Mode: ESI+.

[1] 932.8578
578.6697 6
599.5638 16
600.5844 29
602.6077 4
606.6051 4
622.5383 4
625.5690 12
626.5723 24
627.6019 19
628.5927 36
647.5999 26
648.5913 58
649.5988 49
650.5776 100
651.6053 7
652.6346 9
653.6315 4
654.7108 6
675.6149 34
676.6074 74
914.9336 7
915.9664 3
Best ion formula, uncertain: C59H114NO6+. tR 70.5 min.

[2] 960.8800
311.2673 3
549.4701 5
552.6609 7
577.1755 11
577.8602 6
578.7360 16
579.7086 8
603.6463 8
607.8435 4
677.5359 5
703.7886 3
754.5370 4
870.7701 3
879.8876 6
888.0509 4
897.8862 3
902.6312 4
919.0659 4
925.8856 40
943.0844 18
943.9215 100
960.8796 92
Best ion formula, uncertain: C61H116NO6+. What was isolated is the M+2 isotope of that ion. tR 70.7 min.

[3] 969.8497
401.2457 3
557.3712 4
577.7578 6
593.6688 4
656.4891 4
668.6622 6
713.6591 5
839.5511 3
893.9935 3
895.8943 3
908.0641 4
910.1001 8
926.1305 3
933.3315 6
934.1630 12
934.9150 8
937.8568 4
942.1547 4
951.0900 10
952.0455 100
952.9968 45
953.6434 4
Best ion formula, uncertain: C61H113N2O6+. This ion alone may not settle the call. Some main peaks are unassigned, so the spectrum may be mixed. tR 70.9 min.

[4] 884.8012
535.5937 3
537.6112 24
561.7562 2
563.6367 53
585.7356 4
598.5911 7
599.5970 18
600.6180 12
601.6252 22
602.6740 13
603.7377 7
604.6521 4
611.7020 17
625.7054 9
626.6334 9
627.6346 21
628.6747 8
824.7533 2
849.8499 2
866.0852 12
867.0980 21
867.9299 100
Best ion formula, uncertain: C57H106NO5+. A better scan would help confirm this. tR 71.0 min.

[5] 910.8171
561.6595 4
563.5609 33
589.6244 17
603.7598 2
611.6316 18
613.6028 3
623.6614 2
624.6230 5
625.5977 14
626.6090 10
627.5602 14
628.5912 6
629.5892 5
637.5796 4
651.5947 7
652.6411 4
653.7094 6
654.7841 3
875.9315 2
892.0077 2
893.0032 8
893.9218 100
Best ion formula, uncertain: C59H108NO5+. A better scan would help confirm this. tR 71.1 min.

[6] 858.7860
240.2283 10
287.3011 7
537.5238 86 C35H69O3+
545.6509 4
574.2626 4
575.6691 21
577.6558 4
585.5875 14
587.6788 6
599.5936 6 C38H79O4+
600.6989 7
601.5721 100 C37H77O5+
602.4904 27 C38H66O5+•
603.6471 4
673.5936 7
796.8385 4
798.8630 8
800.7604 6
822.8495 7
823.8577 4
840.7643 57
841.9037 96
Best ion formula, uncertain: C55H104NO5+. Estimated probability 0.57. tR 71.1 min.

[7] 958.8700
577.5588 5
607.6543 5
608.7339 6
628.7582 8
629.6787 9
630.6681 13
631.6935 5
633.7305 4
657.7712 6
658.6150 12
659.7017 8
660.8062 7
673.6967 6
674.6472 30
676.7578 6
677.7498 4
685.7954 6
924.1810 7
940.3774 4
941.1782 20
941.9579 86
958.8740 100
Best ion formula, uncertain: C61H116NO6+. A better scan would help confirm this. tR 71.0 min.

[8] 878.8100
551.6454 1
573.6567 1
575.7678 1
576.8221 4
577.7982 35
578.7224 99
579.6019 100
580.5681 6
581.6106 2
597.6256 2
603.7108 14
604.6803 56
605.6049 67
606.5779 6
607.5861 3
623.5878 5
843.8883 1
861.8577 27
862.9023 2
The ion is C55H108NO6+. A better scan would help confirm this. tR 70.5 min.

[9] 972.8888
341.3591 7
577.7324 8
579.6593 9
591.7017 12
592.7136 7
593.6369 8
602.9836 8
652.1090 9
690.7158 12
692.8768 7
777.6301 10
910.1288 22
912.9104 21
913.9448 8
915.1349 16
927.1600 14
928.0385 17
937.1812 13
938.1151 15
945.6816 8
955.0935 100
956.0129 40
Best ion formula, uncertain: C62H118NO6+. tR 71.2 min.

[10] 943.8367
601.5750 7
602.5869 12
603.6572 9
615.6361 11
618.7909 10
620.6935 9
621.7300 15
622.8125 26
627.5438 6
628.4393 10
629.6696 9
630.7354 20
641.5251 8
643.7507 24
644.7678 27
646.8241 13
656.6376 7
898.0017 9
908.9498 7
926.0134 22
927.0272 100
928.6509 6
Best ion formula, uncertain: C59H111N2O6+. This ion alone may not settle the call. tR 71.0 min.

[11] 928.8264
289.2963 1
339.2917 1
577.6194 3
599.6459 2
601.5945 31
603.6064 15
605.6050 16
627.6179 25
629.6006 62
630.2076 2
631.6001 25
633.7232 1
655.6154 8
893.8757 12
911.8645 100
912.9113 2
Best ion formula, uncertain: C59H110NO6+. A better scan would help confirm this. tR 71.0 min.

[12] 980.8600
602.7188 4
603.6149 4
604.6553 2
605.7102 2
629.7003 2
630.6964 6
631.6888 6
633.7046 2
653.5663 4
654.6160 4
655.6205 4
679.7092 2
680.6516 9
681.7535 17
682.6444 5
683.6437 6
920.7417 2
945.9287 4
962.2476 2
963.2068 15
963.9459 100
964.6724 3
Best ion formula, uncertain: C63H114NO6+. Some main peaks are unassigned, so the spectrum may be mixed. tR 70.4 min.

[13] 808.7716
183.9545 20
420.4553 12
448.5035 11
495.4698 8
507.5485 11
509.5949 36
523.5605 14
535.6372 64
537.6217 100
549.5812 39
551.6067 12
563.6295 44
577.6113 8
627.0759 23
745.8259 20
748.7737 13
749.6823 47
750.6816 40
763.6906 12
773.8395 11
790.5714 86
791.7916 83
Best ion formula, uncertain: C51H102NO5+. tR 71.3 min.

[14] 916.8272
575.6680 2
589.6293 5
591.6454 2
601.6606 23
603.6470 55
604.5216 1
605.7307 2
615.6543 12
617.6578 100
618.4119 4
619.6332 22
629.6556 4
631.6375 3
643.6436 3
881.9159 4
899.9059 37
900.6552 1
The ion is C58H110NO6+. A better scan would help confirm this. tR 71.2 min.

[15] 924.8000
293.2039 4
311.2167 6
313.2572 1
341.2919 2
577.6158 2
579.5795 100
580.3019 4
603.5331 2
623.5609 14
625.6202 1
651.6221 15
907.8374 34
Best ion formula, uncertain: C59H106NO6+. A better scan would help confirm this. tR 70.4 min.

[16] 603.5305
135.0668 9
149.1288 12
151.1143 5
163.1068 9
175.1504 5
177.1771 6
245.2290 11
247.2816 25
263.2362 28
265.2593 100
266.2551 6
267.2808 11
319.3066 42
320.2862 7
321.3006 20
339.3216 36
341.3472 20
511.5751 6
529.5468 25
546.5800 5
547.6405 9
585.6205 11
Best ion formula, uncertain: C39H71O4+. Some main peaks are unassigned, so the spectrum may be mixed. tR 71.1 min.

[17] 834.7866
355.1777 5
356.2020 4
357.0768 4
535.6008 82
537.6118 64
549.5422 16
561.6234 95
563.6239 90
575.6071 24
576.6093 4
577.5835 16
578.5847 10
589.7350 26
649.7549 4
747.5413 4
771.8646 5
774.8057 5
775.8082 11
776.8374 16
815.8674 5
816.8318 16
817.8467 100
Best ion formula, uncertain: C53H104NO5+. tR 71.2 min.

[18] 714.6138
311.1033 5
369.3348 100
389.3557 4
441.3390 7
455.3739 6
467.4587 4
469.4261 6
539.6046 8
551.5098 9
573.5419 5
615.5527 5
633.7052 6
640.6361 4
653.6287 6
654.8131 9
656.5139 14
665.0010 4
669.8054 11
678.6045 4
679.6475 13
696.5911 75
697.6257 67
Best ion formula, uncertain: C49H80NO2+. A better scan would help confirm this. tR 71.0 min.

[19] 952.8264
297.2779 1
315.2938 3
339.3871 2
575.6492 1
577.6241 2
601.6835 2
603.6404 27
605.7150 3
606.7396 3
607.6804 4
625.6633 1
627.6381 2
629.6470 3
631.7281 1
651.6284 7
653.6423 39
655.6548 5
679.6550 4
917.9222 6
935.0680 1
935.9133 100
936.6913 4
The ion is C61H110NO6+. A better scan would help confirm this. Some main peaks are unassigned, so the spectrum may be mixed. tR 70.4 min.

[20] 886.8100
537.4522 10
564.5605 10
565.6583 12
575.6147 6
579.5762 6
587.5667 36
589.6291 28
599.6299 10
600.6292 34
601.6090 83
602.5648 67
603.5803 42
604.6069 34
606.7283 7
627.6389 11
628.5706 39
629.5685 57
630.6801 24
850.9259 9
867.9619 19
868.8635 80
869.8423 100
Best ion formula, uncertain: C57H106NO5+. What was isolated is the M+2 isotope of that ion. tR 71.3 min.

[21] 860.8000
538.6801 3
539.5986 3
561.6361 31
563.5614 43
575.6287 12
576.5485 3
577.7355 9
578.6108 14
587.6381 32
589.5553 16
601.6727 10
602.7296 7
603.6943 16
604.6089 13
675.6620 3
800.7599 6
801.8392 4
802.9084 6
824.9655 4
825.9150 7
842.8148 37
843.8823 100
Best ion formula, uncertain: C55H106NO5+. A better scan would help confirm this. tR 71.2 min.

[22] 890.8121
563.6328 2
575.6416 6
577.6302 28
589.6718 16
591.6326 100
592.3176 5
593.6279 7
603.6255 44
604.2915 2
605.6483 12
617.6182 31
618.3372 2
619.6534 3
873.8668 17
Best ion formula, uncertain: C56H108NO6+. A better scan would help confirm this. tR 71.1 min.

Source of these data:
Species: Mus musculus
Instrument: LTQ Orbitrap Velos
Preparation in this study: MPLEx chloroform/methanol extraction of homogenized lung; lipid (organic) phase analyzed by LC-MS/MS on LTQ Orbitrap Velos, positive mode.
This injection: time: 1 days; material: lung; method: lipidomics LC-MS/MS positive mode, LTQ Orbitrap Velos
Project: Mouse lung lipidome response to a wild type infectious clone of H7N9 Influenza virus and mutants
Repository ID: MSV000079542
